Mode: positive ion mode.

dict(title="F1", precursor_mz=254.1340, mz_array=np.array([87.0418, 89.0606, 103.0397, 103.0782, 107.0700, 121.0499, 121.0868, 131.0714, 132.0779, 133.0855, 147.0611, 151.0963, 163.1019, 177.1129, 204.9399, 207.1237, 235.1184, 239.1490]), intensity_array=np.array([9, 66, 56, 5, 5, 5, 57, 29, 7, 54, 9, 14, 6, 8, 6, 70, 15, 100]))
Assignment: By mass alone: 107.0700 C4H11O3+, 103.0397 C4H7O3+. No formula scored well. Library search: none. Elutes at 1.8 min.

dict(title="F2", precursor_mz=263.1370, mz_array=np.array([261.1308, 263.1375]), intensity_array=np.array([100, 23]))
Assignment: Tentative composition C12H20N2NaO3+. This ion alone may not settle the call. Elutes at 1.8 min.

dict(title="F3", precursor_mz=323.1023, mz_array=np.array([163.0255, 171.0950, 180.0241, 181.0361, 189.0453, 196.0428, 207.0577, 212.0711, 225.0693, 233.0685, 251.0782, 270.9152, 274.0955, 275.0839, 277.0965, 278.0966, 295.1004, 299.1065]), intensity_array=np.array([10, 6, 6, 15, 24, 6, 22, 7, 15, 13, 10, 6, 8, 6, 100, 9, 40, 7]), assignment=["C8H5NO3+•", "", "", "C8H7NO4+•", "", "", "", "C13H10NO2+", "", "C12H11NO4+•", "", "", "", "", "C17H13N2O2+ (loss of CH2O2)", "", "", ""])
Assignment: C18H15N2O4+; most likely C18H14N2O4 as [M+H]+. No structure assigned. This scan alone may not settle the call. Estimated probability 0.75. Elutes at 1.8 min.

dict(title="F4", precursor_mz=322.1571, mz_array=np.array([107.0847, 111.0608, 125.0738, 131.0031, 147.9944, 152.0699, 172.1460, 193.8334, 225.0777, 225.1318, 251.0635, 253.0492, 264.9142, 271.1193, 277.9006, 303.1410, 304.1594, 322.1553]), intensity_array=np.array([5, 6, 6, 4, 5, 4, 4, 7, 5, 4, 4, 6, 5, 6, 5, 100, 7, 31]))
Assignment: Tentative composition C19H20N3O2+. This scan alone may not settle the call. Elutes at 2.0 min.

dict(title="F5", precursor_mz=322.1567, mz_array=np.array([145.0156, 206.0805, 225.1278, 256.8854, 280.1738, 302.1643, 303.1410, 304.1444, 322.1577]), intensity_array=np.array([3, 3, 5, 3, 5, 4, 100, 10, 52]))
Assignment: Tentative composition C19H20N3O2+. This scan alone may not settle the call. Elutes at 2.0 min.

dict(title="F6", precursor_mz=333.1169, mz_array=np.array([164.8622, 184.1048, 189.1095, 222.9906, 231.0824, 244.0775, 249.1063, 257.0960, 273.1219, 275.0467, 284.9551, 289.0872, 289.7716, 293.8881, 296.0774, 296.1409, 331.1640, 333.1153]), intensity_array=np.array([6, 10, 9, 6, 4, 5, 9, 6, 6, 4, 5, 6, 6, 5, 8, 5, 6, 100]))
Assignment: Tentative composition C12H22NaO9+. This scan alone may not settle the call. Elutes at 2.2 min.

dict(title="F7", precursor_mz=367.1288, mz_array=np.array([136.9585, 163.0265, 181.0338, 189.0447, 207.0570, 207.1174, 210.8971, 218.1074, 231.9496, 233.0746, 251.0808, 277.0961, 278.0998, 321.1229, 322.1251, 342.9033, 362.8958, 363.1941]), intensity_array=np.array([7, 11, 14, 18, 30, 7, 6, 9, 6, 6, 12, 21, 10, 100, 26, 7, 9, 9]), assignment=["", "C8H5NO3+•", "", "", "", "C16H15+", "", "", "", "", "C15H11N2O2+", "C17H13N2O2+ (loss of C3H6O3)", "", "C19H17N2O3+ (loss of CH2O2)", "", "", "", ""])
Assignment: C20H19N2O5+; most likely C20H18N2O5 as [M+H]+. No structure assigned. This scan alone may not settle the call. Estimated probability 0.73. Elutes at 2.2 min.

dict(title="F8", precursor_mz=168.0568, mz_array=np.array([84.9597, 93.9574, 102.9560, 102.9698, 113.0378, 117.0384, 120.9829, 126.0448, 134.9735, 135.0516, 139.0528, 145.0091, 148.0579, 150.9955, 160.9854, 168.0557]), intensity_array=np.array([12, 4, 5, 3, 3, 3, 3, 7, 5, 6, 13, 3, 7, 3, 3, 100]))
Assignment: Losses from the precursor: C2H2O to 126.0448. By mass alone: 113.0378 C9H5+. No formula scored well. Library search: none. Elutes at 2.2 min.

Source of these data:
Sample origin: Homo sapiens
MS platform: maXis
Study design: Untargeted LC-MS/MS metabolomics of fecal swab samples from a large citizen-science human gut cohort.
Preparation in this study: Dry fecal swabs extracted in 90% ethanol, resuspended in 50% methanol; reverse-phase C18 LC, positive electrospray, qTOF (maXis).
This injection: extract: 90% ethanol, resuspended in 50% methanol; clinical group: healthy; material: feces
Data set: AmericanGut3K dataset
Keywords: Fecal
